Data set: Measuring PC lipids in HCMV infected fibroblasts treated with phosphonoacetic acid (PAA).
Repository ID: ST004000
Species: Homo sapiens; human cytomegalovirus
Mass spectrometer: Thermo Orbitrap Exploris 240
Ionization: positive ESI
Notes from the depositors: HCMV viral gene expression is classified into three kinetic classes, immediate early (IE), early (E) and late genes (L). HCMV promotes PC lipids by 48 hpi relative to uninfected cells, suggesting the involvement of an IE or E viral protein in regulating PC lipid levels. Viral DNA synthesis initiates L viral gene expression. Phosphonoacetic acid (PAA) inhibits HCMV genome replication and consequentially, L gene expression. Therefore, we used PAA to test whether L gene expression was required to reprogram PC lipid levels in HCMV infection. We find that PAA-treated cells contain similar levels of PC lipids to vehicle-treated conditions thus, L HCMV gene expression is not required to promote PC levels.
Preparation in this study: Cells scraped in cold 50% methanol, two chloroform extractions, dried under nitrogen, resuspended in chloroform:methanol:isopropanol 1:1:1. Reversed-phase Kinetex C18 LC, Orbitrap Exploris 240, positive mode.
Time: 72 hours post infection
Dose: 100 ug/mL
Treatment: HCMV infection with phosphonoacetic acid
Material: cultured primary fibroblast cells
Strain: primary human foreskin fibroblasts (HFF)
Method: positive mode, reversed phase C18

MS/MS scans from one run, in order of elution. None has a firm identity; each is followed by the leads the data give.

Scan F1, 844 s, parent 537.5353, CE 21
213.2103,"0.02"; 235.2790,"0.02"; 259.2441,"0.02"; 265.0528,"0.02"; 278.9631,"0.02"
281.2951,"0.33" <C18H37N2+>; 282.2791,"0.54" <C18H36NO+>; 294.1370,"0.03"; 299.3059,"0.46" <C18H39N2O+>; 373.1963,"0.03"
519.5226,"0.03"; 537.5353,"1.00" <precursor>
Call: Likely N-[2-(hexadecanoylamino)ethyl]hexadecanamide, CCCCCCCCCCCCCCCC(=O)NCCNC(=O)CCCCCCCCCCCCCCC or a close isomer (C34H68N2O2, [M+H]+).
Structure candidates for C34H68N2O2 [M+H]+, most likely first: N-[2-(hexadecanoylamino)ethyl]hexadecanamide, CCCCCCCCCCCCCCCC(=O)NCCNC(=O)CCCCCCCCCCCCCCC: 0.71; 2-hexyl-N-[2-(2-hexyldecanoylamino)ethyl]decanamide, CCCCCCCCC(CCCCCC)C(=O)NCCNC(=O)C(CCCCCC)CCCCCCCC: 0.04; none of these: 0.25

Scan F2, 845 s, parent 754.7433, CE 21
88.1121,"0.36"; 138.1207,"0.23"; 226.0458,"0.23"; 230.7731,"0.22"; 286.3110,"0.23" <C18H40NO+>
369.3521,"1.00" <C27H45+>; 531.9444,"0.21"
Call: Best ion formula, uncertain: C51H96NO2+. Class: Steroids and steroid derivatives.

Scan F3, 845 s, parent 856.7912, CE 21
124.1369,"0.03"; 161.1328,"0.05" <C12H17+>; 175.1484,"0.04"; 273.8198,"0.03"; 369.3516,"1.00" <C27H45+>
438.1494,"0.03"; 856.7888,"0.20" <precursor>
Call: Tentatively the lipid CE 32:5 (C59H98O2, [M+NH4]+).

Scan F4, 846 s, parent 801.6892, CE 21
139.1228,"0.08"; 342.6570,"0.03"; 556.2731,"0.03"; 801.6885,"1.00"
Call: The ion is C53H94KO2+. This ion alone may not settle the call.

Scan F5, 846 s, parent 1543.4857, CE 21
161.1326,"0.04"; 175.1482,"0.03"; 203.1789,"0.03"; 287.2727,"0.03"; 305.5995,"0.03"
340.7985,"0.03"; 367.9959,"0.03"; 369.3516,"1.00" <C27H45+>; 370.3555,"0.05"; 625.0103,"0.03"
780.7578,"0.22"; 781.1085,"0.03"; 812.5087,"0.03"; 1092.9305,"0.03"
Call: Likely the lipid CE 26:1 (C53H94O2, [2M+NH4]+). This ion alone may not settle the call.

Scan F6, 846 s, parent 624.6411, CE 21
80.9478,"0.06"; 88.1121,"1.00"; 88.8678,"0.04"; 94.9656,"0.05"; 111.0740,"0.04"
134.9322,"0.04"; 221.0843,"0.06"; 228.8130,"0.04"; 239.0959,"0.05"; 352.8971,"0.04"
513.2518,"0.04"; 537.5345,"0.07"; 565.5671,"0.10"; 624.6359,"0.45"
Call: Precursor loses C3H9N to 565.5671. No formula scored well. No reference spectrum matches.

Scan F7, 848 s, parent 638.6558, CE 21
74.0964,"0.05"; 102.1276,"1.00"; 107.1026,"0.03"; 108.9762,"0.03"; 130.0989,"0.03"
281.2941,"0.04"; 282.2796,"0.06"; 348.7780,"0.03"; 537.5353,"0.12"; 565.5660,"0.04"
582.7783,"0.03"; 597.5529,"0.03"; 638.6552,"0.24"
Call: Formula candidates: C40H84N3O2+ (67% of fragment height). Assuming C40H84N3O2+: main product ions: 565.5660 C36H73N2O2+, 537.5353 C34H69N2O2+, 282.2796 C18H36NO+, 102.1276 C6H16N+, 74.0964 C4H12N+. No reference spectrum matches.

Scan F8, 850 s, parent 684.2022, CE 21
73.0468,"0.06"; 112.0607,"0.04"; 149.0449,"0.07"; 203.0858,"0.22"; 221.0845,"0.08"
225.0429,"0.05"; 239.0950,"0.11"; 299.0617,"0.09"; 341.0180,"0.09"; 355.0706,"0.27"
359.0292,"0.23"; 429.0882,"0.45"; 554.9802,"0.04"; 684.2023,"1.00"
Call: Reads as siloxane background ion.

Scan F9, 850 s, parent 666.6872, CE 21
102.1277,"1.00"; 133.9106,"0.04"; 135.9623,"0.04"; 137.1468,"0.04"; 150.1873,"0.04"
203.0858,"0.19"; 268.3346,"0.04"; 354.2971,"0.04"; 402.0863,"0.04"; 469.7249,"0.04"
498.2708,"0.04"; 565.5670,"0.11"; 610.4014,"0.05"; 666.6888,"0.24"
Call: Formula candidates: C42H88N3O2+ (40% of fragment height). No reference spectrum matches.

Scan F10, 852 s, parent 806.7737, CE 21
84.8664,"0.05"; 142.1588,"0.06"; 367.3381,"0.07"; 369.3516,"1.00" <C27H45+>; 414.2702,"0.09"
415.2741,"0.09"; 633.2905,"0.05"; 733.6372,"0.05"
Call: C55H100NO2+; most likely C55H96O2 as [M+NH4]+. No structure assigned. Class: Steroids and steroid derivatives. A better scan would help confirm this.

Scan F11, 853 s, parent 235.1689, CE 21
57.0697,"0.01" <C4H9+>; 140.9547,"0.01"; 179.1066,"0.01" <C11H15O2+ loss of C4H8>; 206.7563,"0.01"; 235.1691,"1.00" <precursor>
Call: C15H23O2+; most likely C15H22O2 as [M+H]+. No structure assigned.
Structure candidates for C15H22O2 [M+H]+, most likely first: 3,5-Ditert-butyl-4-hydroxybenzaldehyde, CC(C)(C)c1cc(C=O)cc(C(C)(C)C)c1O: 0.36; 3,5-Di-tert-butylsalicylaldehyde, CC(C)(C)c1cc(C=O)c(O)c(C(C)(C)C)c1: 0.09; none of these: 0.55

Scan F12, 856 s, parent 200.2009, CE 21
140.1434,"0.33" <C9H18N+ loss of C3H8O>; 168.1745,"0.01"; 200.2009,"1.00" <precursor>
Call: C12H26NO+; most likely C12H25NO as [M+H]+. No structure assigned.

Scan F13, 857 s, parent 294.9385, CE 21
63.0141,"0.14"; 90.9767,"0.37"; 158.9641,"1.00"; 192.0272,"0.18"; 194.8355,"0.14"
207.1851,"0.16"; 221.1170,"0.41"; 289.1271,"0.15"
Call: Likely salt cluster ion: C4O4F6Na3+.

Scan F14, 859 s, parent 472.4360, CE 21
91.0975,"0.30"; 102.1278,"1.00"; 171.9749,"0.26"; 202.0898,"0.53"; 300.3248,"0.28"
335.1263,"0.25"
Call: Best ion formula, uncertain: C28H58NO4+. Much of the strong signal is not assigned to this ion.

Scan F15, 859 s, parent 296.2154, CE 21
125.1073,"0.23" <C7H13N2+>; 207.1856,"0.44" <C13H23N2+ loss of C3H7NS>; 296.2155,"1.00" <precursor>
Call: Best ion formula, uncertain: C16H30N3S+.

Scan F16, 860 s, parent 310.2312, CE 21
67.0187,"0.01"; 83.0857,"0.02"; 97.8716,"0.01"; 104.0525,"0.02"; 125.1072,"0.21" <C7H13N2+>
129.8710,"0.02"; 207.1854,"0.50" <C13H23N2+>; 310.2310,"1.00" <precursor>
Call: [M+H]+ of C17H31N3S; best candidate, uncertain: N,N'-dicyclohexylthiomorpholine-4-carboximidamide, C1CCC(N=C(NC2CCCCC2)N2CCSCC2)CC1.
Structure candidates for C17H31N3S [M+H]+, most likely first: N,N'-dicyclohexylthiomorpholine-4-carboximidamide, C1CCC(N=C(NC2CCCCC2)N2CCSCC2)CC1: 0.57; none of these: 0.43

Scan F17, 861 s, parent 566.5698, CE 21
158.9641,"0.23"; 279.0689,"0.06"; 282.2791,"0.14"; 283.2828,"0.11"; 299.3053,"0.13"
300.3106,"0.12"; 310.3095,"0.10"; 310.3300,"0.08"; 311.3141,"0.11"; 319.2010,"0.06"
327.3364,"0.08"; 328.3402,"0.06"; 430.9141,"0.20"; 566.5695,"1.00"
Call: The ion is C36H73N2O2+. What was isolated is the M+1 isotope of that ion. The spectrum may be mixed.

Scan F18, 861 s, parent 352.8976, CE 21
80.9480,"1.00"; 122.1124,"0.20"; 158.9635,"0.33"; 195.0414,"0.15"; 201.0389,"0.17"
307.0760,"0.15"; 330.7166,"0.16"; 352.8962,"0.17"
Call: Likely salt cluster ion: C4O4ClF6Na4+. A better scan would help confirm this.

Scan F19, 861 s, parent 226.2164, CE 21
50.9528,"0.02"; 55.0259,"0.02"; 59.9910,"0.02"; 86.0963,"0.03" <C5H12N+>; 100.1121,"0.05" <C6H14N+>
102.1279,"0.03" <C6H16N+>; 103.1309,"0.04"; 126.1276,"0.06" <C8H16N+>; 154.1592,"0.10" <C10H20N+ loss of C4H8O>; 184.1693,"0.02" <C11H22NO+ loss of C3H6>
199.9857,"0.02"; 226.2165,"1.00" <precursor>
Call: Best ion formula, uncertain: C14H28NO+. The spectrum may be mixed.

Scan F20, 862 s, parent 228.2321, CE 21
168.1749,"0.10" <C11H22N+ loss of C3H8O>; 169.0348,"0.03"; 174.1978,"0.03"; 228.2322,"1.00" <precursor>
Call: C14H30NO+; most likely C14H29NO as [M+H]+. No structure assigned.

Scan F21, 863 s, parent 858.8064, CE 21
166.8856,"0.06"; 339.7177,"0.05"; 369.3513,"1.00" <C27H45+>; 607.5545,"0.07"; 634.8231,"0.06"
634.8834,"0.07"; 636.7950,"0.07"; 858.8065,"0.19" <precursor>
Call: Tentatively the lipid CE 32:4 (C59H100O2, [M+NH4]+).

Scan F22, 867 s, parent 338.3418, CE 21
83.0856,"0.01" <C6H11+>; 97.1012,"0.01" <C7H13+>; 256.2635,"0.07" <C16H34NO+ loss of C6H10>; 303.3042,"0.01" <C22H39+ loss of H2O + NH3>; 321.3150,"0.02" <C22H41O+ loss of NH3>
338.3417,"1.00" <precursor>
Call: C22H44NO+; most likely C22H43NO as [M+H]+. No structure assigned.
Structure candidates for C22H43NO [M+H]+, most likely first: N-cyclohexylhexadecanamide, CCCCCCCCCCCCCCCC(=O)NC1CCCCC1: 0.11; none of these: 0.89

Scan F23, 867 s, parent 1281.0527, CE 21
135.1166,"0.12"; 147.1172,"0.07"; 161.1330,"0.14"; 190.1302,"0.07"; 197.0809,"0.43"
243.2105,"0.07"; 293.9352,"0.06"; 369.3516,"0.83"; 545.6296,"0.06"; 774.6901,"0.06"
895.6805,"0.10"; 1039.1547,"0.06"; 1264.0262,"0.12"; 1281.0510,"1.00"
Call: Precursor loses NH3 to 1264.0262. No formula scored well. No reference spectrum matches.

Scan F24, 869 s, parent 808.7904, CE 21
102.1277,"0.03"; 116.1102,"0.02"; 135.1165,"0.02"; 147.1172,"0.04"; 161.1325,"0.04" <C12H17+>
175.1483,"0.04"; 205.2088,"0.02"; 243.2108,"0.03"; 246.0746,"0.02"; 317.0738,"0.02"
369.3516,"1.00" <C27H45+>; 370.3542,"0.05"; 808.7957,"0.03" <precursor>
Call: Tentatively the lipid CE 28:1 (C55H98O2, [M+NH4]+).

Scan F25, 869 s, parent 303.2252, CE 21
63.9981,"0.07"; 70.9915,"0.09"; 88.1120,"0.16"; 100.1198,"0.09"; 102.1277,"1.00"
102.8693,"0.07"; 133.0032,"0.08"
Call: No formula scored well. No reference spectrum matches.

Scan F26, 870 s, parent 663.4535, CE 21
439.2027,"0.04" <C26H32O4P+>; 495.2656,"0.55" <C30H40O4P+>; 496.2673,"0.02"; 551.3281,"0.59" <C34H48O4P+>; 552.3312,"0.02"
607.3904,"0.47" <C38H56O4P+ loss of C4H8>; 608.3940,"0.02"; 663.4532,"1.00" <precursor>
Call: Likely Tris(2,4-di-tert-butylphenyl)phosphate, CC(C)(C)c1ccc(OP(=O)(Oc2ccc(C(C)(C)C)cc2C(C)(C)C)Oc2ccc(C(C)(C)C)cc2C(C)(C)C)c(C(C)(C)C)c1 (C42H63O4P, [M+H]+). Class: Organic phosphoric acids and derivatives.
Structure candidates for C42H63O4P [M+H]+, most likely first: Tris(2,4-di-tert-butylphenyl)phosphate, CC(C)(C)c1ccc(OP(=O)(Oc2ccc(C(C)(C)C)cc2C(C)(C)C)Oc2ccc(C(C)(C)C)cc2C(C)(C)C)c(C(C)(C)C)c1: 0.81; none of these: 0.19

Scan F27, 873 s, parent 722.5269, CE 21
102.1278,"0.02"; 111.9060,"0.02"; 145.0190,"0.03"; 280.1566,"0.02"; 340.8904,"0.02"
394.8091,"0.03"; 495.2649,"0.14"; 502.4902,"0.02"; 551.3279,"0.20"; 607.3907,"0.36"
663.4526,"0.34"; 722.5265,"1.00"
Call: Precursor loses C3H9N to 663.4526. No formula scored well. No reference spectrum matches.

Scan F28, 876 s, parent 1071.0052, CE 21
238.8844,"0.04"; 267.1161,"0.04"; 575.4993,"0.05"; 577.5198,"0.06"; 603.5333,"0.20" <C39H71O4+>
612.3829,"0.04"; 657.7054,"0.04"; 769.7047,"0.04" <C51H93O4+>; 771.7228,"0.51" <C51H95O4+>; 772.7236,"0.04"
797.7415,"0.10"; 799.7559,"0.04" <C53H99O4+>; 838.3621,"0.04"; 1071.0040,"1.00" <precursor>
Call: Best ion formula, uncertain: C69H132NO6+.

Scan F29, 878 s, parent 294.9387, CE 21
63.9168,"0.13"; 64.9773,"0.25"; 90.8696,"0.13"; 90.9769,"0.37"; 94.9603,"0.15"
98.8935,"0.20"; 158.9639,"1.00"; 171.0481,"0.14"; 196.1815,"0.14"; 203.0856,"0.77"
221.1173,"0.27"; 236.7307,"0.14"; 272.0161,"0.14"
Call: Likely salt cluster ion: C4O4F6Na3+.
